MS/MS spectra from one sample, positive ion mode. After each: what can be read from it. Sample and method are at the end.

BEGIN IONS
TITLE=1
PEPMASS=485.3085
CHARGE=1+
86.097 2
115.037 25 C3H8NaO3+
393.262 60 C21H38NaO5+
394.265 6
485.309 100 precursor
END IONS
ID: Ion C24H46NaO8+, likely [M+Na]+ of C24H46O8; structure open. Confidence 0.84. It comes off at 5.2 min.

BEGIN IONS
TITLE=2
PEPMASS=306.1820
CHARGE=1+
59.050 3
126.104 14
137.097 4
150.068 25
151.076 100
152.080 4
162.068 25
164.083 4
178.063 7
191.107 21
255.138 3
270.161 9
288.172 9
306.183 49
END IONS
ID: Tentative formulas, best first: C16H24N3O3+ (score 0.53, explains 94%). The first would be C16H23N3O3 as [M+H]+. If C16H24N3O3+: assigned ions: 288.172 C16H22N3O2+, 270.161 C16H20N3O+, 191.107 C12H15O2+, 151.076 C9H11O2+. It comes off at 5.2 min.

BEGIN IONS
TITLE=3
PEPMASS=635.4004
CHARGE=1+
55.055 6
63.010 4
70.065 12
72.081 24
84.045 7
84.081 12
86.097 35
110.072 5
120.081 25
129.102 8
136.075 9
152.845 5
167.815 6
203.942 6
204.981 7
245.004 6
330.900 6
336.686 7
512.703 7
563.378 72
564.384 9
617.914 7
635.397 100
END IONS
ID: Fragments with one fitting formula: 120.081 C8H10N+, 86.097 C5H12N+, 84.081 C5H10N+, 84.045 C4H6NO+, 72.081 C4H10N+, 70.065 C4H8N+, 55.055 C4H7+. It comes off at 5.2 min.

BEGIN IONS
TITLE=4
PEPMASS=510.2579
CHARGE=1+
70.066 8 C4H8N+
86.097 6 C5H12N+
138.053 21 C5H9NNaO2+
251.138 5 C13H19N2O3+
254.115 19 C14H17NNaO2+
270.898 5
300.121 21
367.199 7 C20H28N2NaO3+
413.205 24 C21H30N2NaO5+
510.258 100 precursor
END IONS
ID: Ion C26H37N3NaO6+, likely [M+Na]+ of C26H37N3O6; structure open. Confidence 0.78. It comes off at 5.2 min.

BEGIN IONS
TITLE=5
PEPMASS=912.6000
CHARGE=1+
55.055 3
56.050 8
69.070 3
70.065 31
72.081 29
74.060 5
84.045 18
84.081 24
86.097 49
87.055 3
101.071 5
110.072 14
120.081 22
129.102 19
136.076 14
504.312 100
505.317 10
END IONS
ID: Fragments with one fitting formula: 136.076 C8H10NO+, 120.081 C8H10N+, 110.072 C5H8N3+, 86.097 C5H12N+, 84.081 C5H10N+, 84.045 C4H6NO+, 72.081 C4H10N+, 70.065 C4H8N+, 56.050 C3H6N+. It comes off at 5.1 min.

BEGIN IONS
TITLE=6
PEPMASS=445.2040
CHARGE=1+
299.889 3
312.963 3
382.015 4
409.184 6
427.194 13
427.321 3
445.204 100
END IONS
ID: Tentative composition C28H30ClN2O+. A better scan would help confirm this. It comes off at 5.3 min.

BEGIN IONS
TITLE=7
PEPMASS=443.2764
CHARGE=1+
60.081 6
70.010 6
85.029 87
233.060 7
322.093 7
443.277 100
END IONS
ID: Fragments with one fitting formula: 85.029 C4H5O2+, 60.081 C3H10N+. It comes off at 5.4 min.

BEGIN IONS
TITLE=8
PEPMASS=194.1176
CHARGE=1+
56.965 5
58.066 20 C3H8N+
107.049 3 C7H7O+
135.044 65 C8H7O2+
170.914 2
188.925 11
194.118 100 precursor
END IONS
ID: [M]+ of C11H16NO2; best candidate, uncertain: (4-carboxyphenyl)methyl-trimethylazanium, C[N+](C)(C)Cc1ccc(C(=O)O)cc1. Confidence 0.56. It comes off at 5.2 min.
Possible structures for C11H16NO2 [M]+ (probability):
0.56 (4-carboxyphenyl)methyl-trimethylazanium, C[N+](C)(C)Cc1ccc(C(=O)O)cc1
0.06 (3-carboxyphenyl)methyl-trimethylazanium, C[N+](C)(C)Cc1cccc(C(=O)O)c1
0.38 other

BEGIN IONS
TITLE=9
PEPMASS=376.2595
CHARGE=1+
57.070 12 C4H9+ (piece *C(C)(C)C)
84.030 1
92.059 1
123.137 1
151.075 5 C9H11O2+
177.091 3 C11H13O2+
191.107 4 C12H15O2+
205.122 1 C13H17O2+
209.129 7 C11H17N2O2+
218.129 3 C12H16N3O+
235.095 1
275.176 3 C16H23N2O2+ (piece *c1cc(NC(=O)C(C)(C)C)cc(NC(=O)C(C)(C)C)c1)
292.202 6 C16H26N3O2+ (piece *Nc1cc(NC(=O)C(C)(C)C)cc(NC(=O)C(C)(C)C)c1)
293.186 7 C16H25N2O3+
302.187 15 C17H24N3O2+
357.271 3
376.260 100 precursor
END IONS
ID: [M+H]+ of C21H33N3O3, probably CC(C)(C)C(=O)Nc1cc(NC(=O)C(C)(C)C)cc(NC(=O)C(C)(C)C)c1. Confidence 0.73. It comes off at 5.3 min.
Possible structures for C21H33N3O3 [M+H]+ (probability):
0.73 CC(C)(C)C(=O)Nc1cc(NC(=O)C(C)(C)C)cc(NC(=O)C(C)(C)C)c1
0.27 other

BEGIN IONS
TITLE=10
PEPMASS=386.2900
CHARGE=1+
55.055 4 C4H7+
60.081 22 C3H10N+
67.055 20 C5H7+
81.070 27 C6H9+
83.086 27 C6H11+
85.029 17 C4H5O2+
89.995 2
95.086 72 C7H11+
97.101 13 C7H13+
105.070 5 C8H9+
109.101 62 C8H13+
123.117 13 C9H15+
144.102 9 C7H14NO2+
165.164 27 C12H21+
183.175 28 C12H23O+
240.766 2
300.672 2
339.700 3
386.290 100 precursor
END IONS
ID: Ion C21H40NO5+, likely [M+H]+ of C21H39NO5; structure open. Confidence 0.82. It comes off at 5.1 min.

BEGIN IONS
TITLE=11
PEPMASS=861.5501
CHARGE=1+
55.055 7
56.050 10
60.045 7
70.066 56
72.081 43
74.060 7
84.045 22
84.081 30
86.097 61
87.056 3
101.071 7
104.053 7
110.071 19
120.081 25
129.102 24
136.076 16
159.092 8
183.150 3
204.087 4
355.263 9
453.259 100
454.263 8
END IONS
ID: Fragments with one fitting formula: 159.092 C10H11N2+, 120.081 C8H10N+, 110.071 C5H8N3+, 101.071 C4H9N2O+, 86.097 C5H12N+, 84.081 C5H10N+, 84.045 C4H6NO+, 74.060 C3H8NO+, 72.081 C4H10N+, 70.066 C4H8N+, 60.045 C2H6NO+, 56.050 C3H6N+, 55.055 C4H7+. It comes off at 5.1 min.

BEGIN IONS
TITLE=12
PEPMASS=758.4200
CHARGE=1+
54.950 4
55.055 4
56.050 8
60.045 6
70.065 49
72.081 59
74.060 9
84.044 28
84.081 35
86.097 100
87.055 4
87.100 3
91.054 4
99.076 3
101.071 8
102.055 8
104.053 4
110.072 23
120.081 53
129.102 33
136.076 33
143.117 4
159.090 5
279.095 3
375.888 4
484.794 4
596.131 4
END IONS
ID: Fragments with one fitting formula: 136.076 C8H10NO+, 120.081 C8H10N+, 110.072 C5H8N3+, 102.055 C4H8NO2+, 101.071 C4H9N2O+, 86.097 C5H12N+, 84.081 C5H10N+, 84.044 C4H6NO+, 74.060 C3H8NO+, 72.081 C4H10N+, 70.065 C4H8N+, 60.045 C2H6NO+, 56.050 C3H6N+. It comes off at 5.3 min.

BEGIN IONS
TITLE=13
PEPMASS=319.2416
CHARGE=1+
109.101 2
159.118 2 C12H15+
209.133 57 C16H17+
210.136 4
211.149 3 C16H19+
223.148 7 C17H19+
237.164 4 C18H21+
263.179 4 C20H23+
319.242 100 precursor
END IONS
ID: Tentative composition C24H31+. A better scan would help confirm this. Confidence 0.74. It comes off at 5.1 min.

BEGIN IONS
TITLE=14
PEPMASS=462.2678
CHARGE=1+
81.070 12 C6H9+
93.070 8 C7H9+
95.086 10 C7H11+
107.086 9 C8H11+
119.086 9 C9H11+
126.022 100 C2H8NO3S+
131.086 8 C10H11+
133.112 6
145.102 11 C11H13+
159.117 28 C12H15+
199.149 12 C15H19+
208.065 28 C7H14NO4S+
209.133 43 C16H17+
211.149 11 C16H19+
213.164 33 C16H21+
223.148 7 C17H19+
227.143 34 C16H19O+
227.180 14 C17H23+
241.159 7 C17H21O+
241.194 7
298.891 6
319.243 33 C24H31+
337.253 65 C24H33O+
338.257 8
379.303 8
409.183 34
427.190 11
462.266 52 precursor
END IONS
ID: Tentative composition C26H40NO4S+. Confidence 0.64. It comes off at 5.2 min.

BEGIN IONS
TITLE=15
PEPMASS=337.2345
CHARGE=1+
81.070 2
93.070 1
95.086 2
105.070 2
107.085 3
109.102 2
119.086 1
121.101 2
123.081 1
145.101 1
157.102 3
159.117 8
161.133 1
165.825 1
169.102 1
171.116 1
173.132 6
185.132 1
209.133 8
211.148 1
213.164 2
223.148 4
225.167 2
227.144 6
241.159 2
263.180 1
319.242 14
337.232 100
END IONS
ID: Fragments with one fitting formula: 123.081 C8H11O+, 121.101 C9H13+, 119.086 C9H11+, 109.102 C8H13+, 107.085 C8H11+, 105.070 C8H9+, 95.086 C7H11+, 93.070 C7H9+, 81.070 C6H9+. It comes off at 5.3 min.

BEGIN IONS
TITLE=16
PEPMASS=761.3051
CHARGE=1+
70.066 19 C4H8N+
72.081 16 C4H10N+
84.045 8 C4H6NO+
84.081 10 C5H10N+
86.097 25 C5H12N+
120.081 11 C8H10N+
129.102 9
136.076 6 C8H10NO+
299.139 100 C17H19N2O3+
300.142 6
475.172 11 C23H27N2O9+
END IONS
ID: Tentative composition C39H45N4O12+. Confidence 0.62. It comes off at 5.2 min.
Possible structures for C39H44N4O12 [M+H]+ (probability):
0.30 Bilirubin glucuronide, C=CC1=C(C)C(=Cc2[nH]c(Cc3[nH]c(C=C4NC(=O)C(C)=C4C=C)c(C)c3CCC(=O)O)c(CCC(=O)OC3OC(C(=O)O)C(O)C(O)C3O)c2C)NC1=O
0.15 mono(glucosyluronic acid)bilirubin, C=CC1=C(C)C(=Cc2[nH]c(Cc3[nH]c(C=C4NC(=O)C(C)=C4C=C)c(C)c3CCC(=O)OC3OC(C(=O)O)C(O)C(O)C3O)c(CCC(=O)O)c2C)NC1=O
0.55 other

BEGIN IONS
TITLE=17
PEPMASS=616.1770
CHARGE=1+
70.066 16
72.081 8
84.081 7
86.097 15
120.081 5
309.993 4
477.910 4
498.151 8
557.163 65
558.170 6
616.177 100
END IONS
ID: Fragments with one fitting formula: 120.081 C8H10N+, 86.097 C5H12N+, 84.081 C5H10N+, 72.081 C4H10N+, 70.066 C4H8N+. Tentative formulas, best first: C28H30N3O13+ (score 0.23, explains 94%). It comes off at 5.4 min.

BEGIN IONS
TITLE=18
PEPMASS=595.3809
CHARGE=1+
70.065 18 C4H8N+
72.081 6 C4H10N+
84.081 7 C5H10N+
86.097 17 C5H12N+
120.081 8 C8H10N+
124.076 5 C7H10NO+
129.102 9
136.076 6 C8H10NO+
150.082 5
159.092 8 C10H11N2+
180.102 100 C10H14NO2+
181.105 7
188.071 64 C11H10NO2+
189.074 7
205.098 29 C11H13N2O2+
274.019 6
303.171 25 C17H23N2O3+
319.242 7 C24H31+
337.253 24 C24H33O+
END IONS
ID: Tentative composition C29H51N6O7+. This spectrum alone may not be enough to confirm it. Confidence 0.60. It comes off at 5.2 min.

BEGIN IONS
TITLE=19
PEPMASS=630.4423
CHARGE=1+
59.050 94 C3H7O+
70.066 12
72.081 19
84.081 15
86.097 21
103.075 14 C5H11O2+
110.072 4
117.091 6 C6H13O2+
120.081 11
129.102 11
131.071 100 C6H11O3+
175.133 4 C9H19O3+
326.778 3
444.006 3
END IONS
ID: Tentative composition C30H64NO12+. Confidence 0.57. It comes off at 5.3 min.

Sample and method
Species: Mus musculus
MS platform: Q Exactive
Study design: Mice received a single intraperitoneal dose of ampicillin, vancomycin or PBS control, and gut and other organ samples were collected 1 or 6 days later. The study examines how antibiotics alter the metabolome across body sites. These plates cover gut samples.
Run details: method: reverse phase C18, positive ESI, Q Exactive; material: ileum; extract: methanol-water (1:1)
Data set: ABX 3D Mouse Plates 1-16
Keywords: 3DMouse
